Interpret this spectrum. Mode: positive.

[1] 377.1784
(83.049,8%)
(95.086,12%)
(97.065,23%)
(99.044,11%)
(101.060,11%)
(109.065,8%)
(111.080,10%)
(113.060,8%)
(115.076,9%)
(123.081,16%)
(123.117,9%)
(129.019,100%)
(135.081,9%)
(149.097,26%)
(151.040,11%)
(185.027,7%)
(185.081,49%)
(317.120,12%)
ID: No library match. Tentative formulas, best first: C21H29O4S+ (100% of fragment height); C15H30NaO9+ (96% of fragment height). Fragments with one fitting formula: 149.097 C10H13O+, 129.019 C5H5O4+, 97.065 C6H9O+. Elutes at 6.1 min.

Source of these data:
Organism or sample type: Homo sapiens
Instrument: Q Exactive
Material: tooth crown (enamel and dentin)
Treatment: peroxymonosulfate bleaching
Method: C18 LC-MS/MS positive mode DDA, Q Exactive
Study: phase 3 300 human teeth samples
Repository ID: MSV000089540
